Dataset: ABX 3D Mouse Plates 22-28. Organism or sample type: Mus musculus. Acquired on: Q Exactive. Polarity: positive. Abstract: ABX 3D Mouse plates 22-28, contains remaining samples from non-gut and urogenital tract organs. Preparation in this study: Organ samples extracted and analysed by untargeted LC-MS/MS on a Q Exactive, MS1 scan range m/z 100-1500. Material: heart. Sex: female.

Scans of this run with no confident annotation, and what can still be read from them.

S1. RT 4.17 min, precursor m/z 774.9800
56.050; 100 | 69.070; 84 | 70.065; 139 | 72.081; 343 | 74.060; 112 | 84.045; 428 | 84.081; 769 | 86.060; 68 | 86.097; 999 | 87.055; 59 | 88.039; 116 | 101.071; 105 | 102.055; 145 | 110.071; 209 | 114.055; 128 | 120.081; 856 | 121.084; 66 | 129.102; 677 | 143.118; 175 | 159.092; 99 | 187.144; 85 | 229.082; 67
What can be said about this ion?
Small ions: 159.092 C10H11N2+, 143.118 C7H15N2O+, 129.102 C6H13N2O+, 120.081 C8H10N+, 114.055 C5H8NO2+, 110.071 C5H8N3+, 102.055 C4H8NO2+, 101.071 C4H9N2O+, 88.039 C3H6NO2+, 87.055 C3H7N2O+, 86.097 C5H12N+, 86.060 C4H8NO+, 84.081 C5H10N+, 84.045 C4H6NO+, 74.060 C3H8NO+, 72.081 C4H10N+, 70.065 C4H8N+, 69.070 C5H9+, 56.050 C3H6N+. Often a marker: 120.081 (phenylalanine immonium), 110.071 (histidine immonium), 86.097 (leucine or isoleucine immonium); isomers are possible.

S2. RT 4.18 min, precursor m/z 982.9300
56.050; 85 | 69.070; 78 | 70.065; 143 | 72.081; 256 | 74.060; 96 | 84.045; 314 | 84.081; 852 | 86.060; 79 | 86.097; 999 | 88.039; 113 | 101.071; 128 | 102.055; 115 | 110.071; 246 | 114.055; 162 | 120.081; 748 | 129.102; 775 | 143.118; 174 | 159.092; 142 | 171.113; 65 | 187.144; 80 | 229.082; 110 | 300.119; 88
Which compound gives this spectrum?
Small ions: 159.092 C10H11N2+, 143.118 C7H15N2O+, 129.102 C6H13N2O+, 120.081 C8H10N+, 114.055 C5H8NO2+, 110.071 C5H8N3+, 102.055 C4H8NO2+, 101.071 C4H9N2O+, 88.039 C3H6NO2+, 86.097 C5H12N+, 86.060 C4H8NO+, 84.081 C5H10N+, 84.045 C4H6NO+, 74.060 C3H8NO+, 72.081 C4H10N+, 70.065 C4H8N+, 69.070 C5H9+, 56.050 C3H6N+. Often a marker: 120.081 (phenylalanine immonium), 110.071 (histidine immonium), 86.097 (leucine or isoleucine immonium); isomers are possible.

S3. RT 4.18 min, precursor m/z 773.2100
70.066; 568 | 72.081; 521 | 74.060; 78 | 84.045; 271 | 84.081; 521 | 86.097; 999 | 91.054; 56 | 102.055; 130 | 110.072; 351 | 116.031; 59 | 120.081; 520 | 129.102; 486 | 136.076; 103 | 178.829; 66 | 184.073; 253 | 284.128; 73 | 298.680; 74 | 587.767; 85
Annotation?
Small ions: 136.076 C8H10NO+, 129.102 C6H13N2O+, 120.081 C8H10N+, 102.055 C4H8NO2+, 91.054 C7H7+, 86.097 C5H12N+, 84.081 C5H10N+, 84.045 C4H6NO+, 74.060 C3H8NO+, 72.081 C4H10N+, 70.066 C4H8N+. Often a marker: 120.081 (phenylalanine immonium), 84.081 (lysine or pipecolate immonium), 84.045 (glutamate or glutamine fragment); isomers are possible.

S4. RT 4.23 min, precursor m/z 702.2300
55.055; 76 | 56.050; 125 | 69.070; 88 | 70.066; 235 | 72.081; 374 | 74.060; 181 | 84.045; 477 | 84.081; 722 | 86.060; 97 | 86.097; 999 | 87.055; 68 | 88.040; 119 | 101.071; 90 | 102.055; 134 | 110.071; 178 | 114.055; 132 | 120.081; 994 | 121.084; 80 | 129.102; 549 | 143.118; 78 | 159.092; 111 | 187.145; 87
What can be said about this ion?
Formula candidates: C36H36N3O12+ 0.11. Small ions: 159.092 C10H11N2+, 143.118 C7H15N2O+, 129.102 C6H13N2O+, 120.081 C8H10N+, 114.055 C5H8NO2+, 110.071 C5H8N3+, 102.055 C4H8NO2+, 101.071 C4H9N2O+, 88.040 C3H6NO2+, 87.055 C3H7N2O+, 86.097 C5H12N+, 86.060 C4H8NO+, 84.081 C5H10N+, 84.045 C4H6NO+, 74.060 C3H8NO+, 72.081 C4H10N+, 70.066 C4H8N+, 69.070 C5H9+, 56.050 C3H6N+, 55.055 C4H7+. Often a marker: 120.081 (phenylalanine immonium), 110.071 (histidine immonium), 84.081 (lysine or pipecolate immonium); isomers are possible.

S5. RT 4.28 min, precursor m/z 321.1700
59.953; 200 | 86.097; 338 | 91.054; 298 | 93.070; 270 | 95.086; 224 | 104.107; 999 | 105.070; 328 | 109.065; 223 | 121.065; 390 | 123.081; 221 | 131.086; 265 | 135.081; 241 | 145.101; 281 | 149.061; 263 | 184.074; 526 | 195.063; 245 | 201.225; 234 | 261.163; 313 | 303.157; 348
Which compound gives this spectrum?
Small ions: 145.101 C11H13+, 135.081 C9H11O+, 131.086 C10H11+, 123.081 C8H11O+, 121.065 C8H9O+, 109.065 C7H9O+, 105.070 C8H9+, 104.107 C5H14NO+, 95.086 C7H11+, 93.070 C7H9+, 91.054 C7H7+, 86.097 C5H12N+. Often a marker: 104.107 (choline), 91.054 (benzyl or tropylium); isomers are possible.

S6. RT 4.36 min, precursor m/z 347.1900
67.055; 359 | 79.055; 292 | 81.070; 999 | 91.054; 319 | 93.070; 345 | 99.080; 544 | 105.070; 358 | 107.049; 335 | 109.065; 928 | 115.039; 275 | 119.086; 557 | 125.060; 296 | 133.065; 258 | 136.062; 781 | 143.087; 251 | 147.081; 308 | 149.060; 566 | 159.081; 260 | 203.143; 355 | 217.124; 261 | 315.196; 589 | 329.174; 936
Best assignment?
Small ions: 136.062 C5H6N5+, 125.060 C7H9O2+, 119.086 C9H11+, 115.039 C5H7O3+, 109.065 C7H9O+, 107.049 C7H7O+, 105.070 C8H9+, 93.070 C7H9+, 91.054 C7H7+, 81.070 C6H9+, 79.055 C6H7+, 67.055 C5H7+. Often a marker: 136.062 (protonated adenine), 91.054 (benzyl or tropylium); isomers are possible.

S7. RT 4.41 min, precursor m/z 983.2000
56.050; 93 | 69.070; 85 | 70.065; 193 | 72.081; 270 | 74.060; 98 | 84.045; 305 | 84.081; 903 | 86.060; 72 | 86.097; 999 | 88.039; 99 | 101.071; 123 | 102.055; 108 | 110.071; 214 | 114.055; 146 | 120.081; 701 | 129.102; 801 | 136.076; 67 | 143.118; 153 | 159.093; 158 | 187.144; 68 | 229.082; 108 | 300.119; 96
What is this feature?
Small ions: 143.118 C7H15N2O+, 136.076 C8H10NO+, 129.102 C6H13N2O+, 120.081 C8H10N+, 114.055 C5H8NO2+, 110.071 C5H8N3+, 102.055 C4H8NO2+, 101.071 C4H9N2O+, 88.039 C3H6NO2+, 86.097 C5H12N+, 86.060 C4H8NO+, 84.081 C5H10N+, 84.045 C4H6NO+, 74.060 C3H8NO+, 72.081 C4H10N+, 70.065 C4H8N+, 69.070 C5H9+, 56.050 C3H6N+. Often a marker: 120.081 (phenylalanine immonium), 110.071 (histidine immonium), 86.097 (leucine or isoleucine immonium); isomers are possible.

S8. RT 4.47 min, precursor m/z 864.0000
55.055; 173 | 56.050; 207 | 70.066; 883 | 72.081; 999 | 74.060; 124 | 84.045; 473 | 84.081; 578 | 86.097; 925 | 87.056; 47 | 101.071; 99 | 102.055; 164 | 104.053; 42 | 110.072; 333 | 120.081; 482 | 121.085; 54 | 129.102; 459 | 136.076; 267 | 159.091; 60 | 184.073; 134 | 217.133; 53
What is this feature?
Small ions: 136.076 C8H10NO+, 129.102 C6H13N2O+, 120.081 C8H10N+, 110.072 C5H8N3+, 102.055 C4H8NO2+, 101.071 C4H9N2O+, 86.097 C5H12N+, 84.081 C5H10N+, 84.045 C4H6NO+, 74.060 C3H8NO+, 72.081 C4H10N+, 70.066 C4H8N+, 56.050 C3H6N+, 55.055 C4H7+. Often a marker: 136.076 (tyrosine immonium), 120.081 (phenylalanine immonium), 110.072 (histidine immonium); isomers are possible.

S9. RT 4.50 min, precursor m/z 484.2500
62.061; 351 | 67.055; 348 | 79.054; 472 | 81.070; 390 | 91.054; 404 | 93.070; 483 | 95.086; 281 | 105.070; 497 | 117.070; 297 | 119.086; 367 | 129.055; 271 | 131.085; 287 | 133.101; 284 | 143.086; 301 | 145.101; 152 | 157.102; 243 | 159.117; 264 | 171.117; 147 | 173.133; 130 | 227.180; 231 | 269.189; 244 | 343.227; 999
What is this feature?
Formula candidates: C31H34NO4+ 0.21. Small ions: 173.133 C13H17+, 171.117 C13H15+, 159.117 C12H15+, 157.102 C12H13+, 145.101 C11H13+, 143.086 C11H11+, 133.101 C10H13+, 131.085 C10H11+, 129.055 C6H9O3+, 119.086 C9H11+, 117.070 C9H9+, 105.070 C8H9+, 95.086 C7H11+, 93.070 C7H9+, 91.054 C7H7+, 81.070 C6H9+, 79.054 C6H7+, 67.055 C5H7+, 62.061 C2H8NO+. Often a marker: 91.054 (benzyl or tropylium); isomers are possible.

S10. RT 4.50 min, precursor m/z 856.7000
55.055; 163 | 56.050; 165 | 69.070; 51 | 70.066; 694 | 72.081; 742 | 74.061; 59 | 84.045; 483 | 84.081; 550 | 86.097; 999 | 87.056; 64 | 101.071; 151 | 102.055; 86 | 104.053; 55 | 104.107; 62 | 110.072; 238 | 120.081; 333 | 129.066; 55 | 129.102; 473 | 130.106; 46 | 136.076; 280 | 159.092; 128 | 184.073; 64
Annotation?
Small ions: 159.092 C10H11N2+, 136.076 C8H10NO+, 129.102 C6H13N2O+, 129.066 C5H9N2O2+, 120.081 C8H10N+, 110.072 C5H8N3+, 104.107 C5H14NO+, 102.055 C4H8NO2+, 101.071 C4H9N2O+, 87.056 C3H7N2O+, 86.097 C5H12N+, 84.081 C5H10N+, 84.045 C4H6NO+, 74.061 C3H8NO+, 72.081 C4H10N+, 70.066 C4H8N+, 69.070 C5H9+, 56.050 C3H6N+, 55.055 C4H7+. Often a marker: 136.076 (tyrosine immonium), 120.081 (phenylalanine immonium), 110.072 (histidine immonium); isomers are possible.

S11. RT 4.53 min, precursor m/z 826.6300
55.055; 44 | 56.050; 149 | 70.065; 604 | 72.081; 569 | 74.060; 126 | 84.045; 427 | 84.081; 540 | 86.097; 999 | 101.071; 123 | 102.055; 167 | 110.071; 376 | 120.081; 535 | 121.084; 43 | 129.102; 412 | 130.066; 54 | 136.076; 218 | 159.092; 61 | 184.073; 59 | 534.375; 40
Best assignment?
Ion formula probably C47H89NO8P+. The call may need more than this one scan. (p = 0.52).
Peak assignments: m/z 55.055 C4H7+; m/z 56.050 C3H6N+; m/z 70.065 C4H8N+; m/z 72.081 C4H10N+; m/z 74.060 C3H8NO+; m/z 84.045 C4H6NO+; m/z 84.081 C5H10N+; m/z 86.097 C5H12N+; m/z 102.055 C4H8NO2+; m/z 120.081 C8H10N+; m/z 130.066 C9H8N+; m/z 136.076 C8H10NO+; m/z 184.073 C5H15NO4P+

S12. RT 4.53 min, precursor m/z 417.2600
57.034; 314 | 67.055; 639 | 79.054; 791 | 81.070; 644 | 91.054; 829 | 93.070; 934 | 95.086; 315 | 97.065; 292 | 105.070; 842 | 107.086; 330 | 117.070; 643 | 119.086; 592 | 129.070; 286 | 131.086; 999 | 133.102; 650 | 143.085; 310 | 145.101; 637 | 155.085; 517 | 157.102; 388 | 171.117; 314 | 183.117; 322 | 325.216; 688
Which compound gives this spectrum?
Small ions: 171.117 C13H15+, 157.102 C12H13+, 145.101 C11H13+, 143.085 C11H11+, 133.102 C10H13+, 131.086 C10H11+, 129.070 C10H9+, 119.086 C9H11+, 117.070 C9H9+, 107.086 C8H11+, 105.070 C8H9+, 97.065 C6H9O+, 95.086 C7H11+, 93.070 C7H9+, 91.054 C7H7+, 81.070 C6H9+, 79.054 C6H7+, 67.055 C5H7+, 57.034 C3H5O+. Often a marker: 91.054 (benzyl or tropylium); isomers are possible.

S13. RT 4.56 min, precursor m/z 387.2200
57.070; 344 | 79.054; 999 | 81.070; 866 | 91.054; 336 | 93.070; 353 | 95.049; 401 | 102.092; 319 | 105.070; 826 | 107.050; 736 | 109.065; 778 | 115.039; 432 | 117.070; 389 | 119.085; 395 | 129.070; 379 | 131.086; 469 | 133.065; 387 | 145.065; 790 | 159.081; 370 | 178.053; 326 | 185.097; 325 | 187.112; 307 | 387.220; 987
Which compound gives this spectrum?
Formula candidates: C23H32ClN2O+ 0.49. Small ions: 131.086 C10H11+, 129.070 C10H9+, 119.085 C9H11+, 117.070 C9H9+, 115.039 C5H7O3+, 109.065 C7H9O+, 107.050 C7H7O+, 105.070 C8H9+, 102.092 C5H12NO+, 93.070 C7H9+, 91.054 C7H7+, 81.070 C6H9+, 79.054 C6H7+, 57.070 C4H9+. Often a marker: 91.054 (benzyl or tropylium); isomers are possible.

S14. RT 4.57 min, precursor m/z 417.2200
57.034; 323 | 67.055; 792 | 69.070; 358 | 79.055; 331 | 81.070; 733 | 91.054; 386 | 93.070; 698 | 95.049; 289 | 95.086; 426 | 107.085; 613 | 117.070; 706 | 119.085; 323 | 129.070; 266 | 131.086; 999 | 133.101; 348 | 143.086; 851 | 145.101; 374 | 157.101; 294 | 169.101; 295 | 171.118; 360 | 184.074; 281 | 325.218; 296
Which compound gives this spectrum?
Formula candidates: C24H34O4P+ 0.79; C23H33N2O3S+ 0.11. If right, neutral C24H33O4P, [M+H]+. Under C24H34O4P+: fragments: 171.118 C13H15+, 169.101 C13H13+, 157.101 C12H13+, 145.101 C11H13+, 143.086 C11H11+, 133.101 C10H13+, 131.086 C10H11+, 129.070 C10H9+, 119.085 C9H11+, 117.070 C9H9+, 107.085 C8H11+, 95.086 C7H11+, 95.049 C6H7O+, 93.070 C7H9+, 91.054 C7H7+, 81.070 C6H9+, 79.055 C6H7+, 69.070 C5H9+, 67.055 C5H7+, 57.034 C3H5O+.

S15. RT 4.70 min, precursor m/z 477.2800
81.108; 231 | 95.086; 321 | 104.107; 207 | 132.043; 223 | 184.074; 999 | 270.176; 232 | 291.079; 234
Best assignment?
Small ions: 104.107 C5H14NO+, 95.086 C7H11+. Often a marker: 104.107 (choline); isomers are possible.

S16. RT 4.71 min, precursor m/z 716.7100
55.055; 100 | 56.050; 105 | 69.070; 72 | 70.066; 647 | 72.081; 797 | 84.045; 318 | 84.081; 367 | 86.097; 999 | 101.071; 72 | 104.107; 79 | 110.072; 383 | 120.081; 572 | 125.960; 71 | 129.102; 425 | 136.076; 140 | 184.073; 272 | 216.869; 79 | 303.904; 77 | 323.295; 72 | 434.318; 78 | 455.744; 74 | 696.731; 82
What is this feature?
Formula candidates: C51H90N+ 0.22. Small ions: 136.076 C8H10NO+, 129.102 C6H13N2O+, 120.081 C8H10N+, 110.072 C5H8N3+, 104.107 C5H14NO+, 101.071 C4H9N2O+, 86.097 C5H12N+, 84.081 C5H10N+, 84.045 C4H6NO+, 72.081 C4H10N+, 70.066 C4H8N+, 69.070 C5H9+, 56.050 C3H6N+, 55.055 C4H7+. Often a marker: 120.081 (phenylalanine immonium), 110.072 (histidine immonium), 84.081 (lysine or pipecolate immonium); isomers are possible.

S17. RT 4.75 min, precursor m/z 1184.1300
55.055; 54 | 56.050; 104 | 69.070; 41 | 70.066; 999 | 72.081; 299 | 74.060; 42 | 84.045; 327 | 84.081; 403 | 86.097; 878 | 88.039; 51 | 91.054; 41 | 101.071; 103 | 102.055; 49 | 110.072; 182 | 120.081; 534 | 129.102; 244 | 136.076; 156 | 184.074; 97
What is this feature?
Small ions: 136.076 C8H10NO+, 120.081 C8H10N+, 110.072 C5H8N3+, 101.071 C4H9N2O+, 88.039 C3H6NO2+, 86.097 C5H12N+, 84.081 C5H10N+, 84.045 C4H6NO+, 72.081 C4H10N+, 70.066 C4H8N+, 56.050 C3H6N+, 55.055 C4H7+. Often a marker: 136.076 (tyrosine immonium), 120.081 (phenylalanine immonium), 110.072 (histidine immonium); isomers are possible.

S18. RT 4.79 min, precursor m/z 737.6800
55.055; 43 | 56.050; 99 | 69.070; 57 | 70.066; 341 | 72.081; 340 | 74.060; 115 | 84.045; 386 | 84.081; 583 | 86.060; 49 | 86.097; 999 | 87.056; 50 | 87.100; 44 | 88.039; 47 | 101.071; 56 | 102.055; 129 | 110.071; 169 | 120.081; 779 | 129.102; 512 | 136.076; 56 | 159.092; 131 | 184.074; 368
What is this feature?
Formula candidates: C45H89N2O5+ 0.12. Small ions: 159.092 C10H11N2+, 136.076 C8H10NO+, 129.102 C6H13N2O+, 120.081 C8H10N+, 110.071 C5H8N3+, 102.055 C4H8NO2+, 101.071 C4H9N2O+, 87.056 C3H7N2O+, 86.097 C5H12N+, 84.081 C5H10N+, 84.045 C4H6NO+, 74.060 C3H8NO+, 72.081 C4H10N+, 70.066 C4H8N+, 69.070 C5H9+, 56.050 C3H6N+. Often a marker: 120.081 (phenylalanine immonium), 110.071 (histidine immonium), 84.081 (lysine or pipecolate immonium); isomers are possible.

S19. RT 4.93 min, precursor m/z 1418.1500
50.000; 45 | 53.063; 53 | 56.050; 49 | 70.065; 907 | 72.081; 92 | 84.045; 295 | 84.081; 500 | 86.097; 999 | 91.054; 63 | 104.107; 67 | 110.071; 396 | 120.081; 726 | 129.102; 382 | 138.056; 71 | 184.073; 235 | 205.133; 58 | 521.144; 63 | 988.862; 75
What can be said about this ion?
Small ions: 138.056 C7H8NO2+, 129.102 C6H13N2O+, 120.081 C8H10N+, 110.071 C5H8N3+, 104.107 C5H14NO+, 91.054 C7H7+, 86.097 C5H12N+, 84.081 C5H10N+, 84.045 C4H6NO+, 72.081 C4H10N+, 70.065 C4H8N+. Often a marker: 120.081 (phenylalanine immonium), 110.071 (histidine immonium), 84.081 (lysine or pipecolate immonium); isomers are possible.

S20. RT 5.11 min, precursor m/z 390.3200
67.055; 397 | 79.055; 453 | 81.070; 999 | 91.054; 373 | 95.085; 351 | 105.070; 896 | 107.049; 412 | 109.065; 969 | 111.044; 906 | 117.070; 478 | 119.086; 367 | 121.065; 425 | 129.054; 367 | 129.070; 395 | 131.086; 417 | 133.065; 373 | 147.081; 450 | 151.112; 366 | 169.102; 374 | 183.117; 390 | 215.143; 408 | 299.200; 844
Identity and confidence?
Formula candidates: C21H44NO5+ 0.31. Small ions: 169.102 C13H13+, 131.086 C10H11+, 129.070 C10H9+, 121.065 C8H9O+, 119.086 C9H11+, 117.070 C9H9+, 109.065 C7H9O+, 107.049 C7H7O+, 105.070 C8H9+, 95.085 C7H11+, 91.054 C7H7+, 81.070 C6H9+, 79.055 C6H7+, 67.055 C5H7+. Often a marker: 91.054 (benzyl or tropylium); isomers are possible.

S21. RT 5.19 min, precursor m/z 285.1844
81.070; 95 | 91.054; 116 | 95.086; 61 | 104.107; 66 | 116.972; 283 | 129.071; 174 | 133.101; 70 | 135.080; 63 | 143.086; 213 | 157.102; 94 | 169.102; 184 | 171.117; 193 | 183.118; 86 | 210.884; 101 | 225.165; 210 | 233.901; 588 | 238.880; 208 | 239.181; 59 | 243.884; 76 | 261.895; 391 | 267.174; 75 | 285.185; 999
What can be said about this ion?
Composition C19H25O2+; not identified further.

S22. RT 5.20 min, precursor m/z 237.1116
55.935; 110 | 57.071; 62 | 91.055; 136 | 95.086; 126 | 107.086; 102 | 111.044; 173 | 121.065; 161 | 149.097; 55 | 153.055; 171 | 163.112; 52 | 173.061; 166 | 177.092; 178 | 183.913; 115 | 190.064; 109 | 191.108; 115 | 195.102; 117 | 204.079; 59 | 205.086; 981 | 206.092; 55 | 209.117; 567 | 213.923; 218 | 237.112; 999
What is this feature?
C13H17O4+; most likely C13H16O4 as [M+H]+. No structure assigned. (p = 0.77).
Possible structures for C13H16O4 [M+H]+ (probability): COC1=C(OC)C(=O)C(CC=C(C)C)=CC1=O: 0.33; COC1=C(O)C(=O)C(C)=C(CC=C(C)C)C1=O: 0.06; CC=CCC1=C(C)C(=O)C(OC)=C(OC)C1=O: 0.05; none of these: 0.56
Peak assignments: m/z 57.071 C4H9+ (loss of C9H8O4); m/z 91.055 C7H7+ (loss of C6H10O4); m/z 95.086 C7H11+ (loss of C6H6O4); m/z 107.086 C8H11+ (loss of C5H6O4); m/z 111.044 C6H7O2+ (loss of C7H10O2); m/z 121.065 C8H9O+ (loss of C5H8O3); m/z 149.097 C10H13O+ (loss of C3H4O3); m/z 153.055 C8H9O3+ (loss of C5H8O); m/z 163.112 C11H15O+ (loss of C2H2O3); m/z 173.061 C11H9O2+ (loss of C2H8O2); m/z 177.092 C11H13O2+ (loss of C2H4O2); m/z 191.108 C12H15O2+ (loss of CH2O2); m/z 195.102 C11H15O3+ (loss of C2H2O); m/z 205.086 C12H13O3+ (loss of CH4O); m/z 209.117 C12H17O3+ (loss of CO); m/z 237.112 C13H17O4+ (precursor)
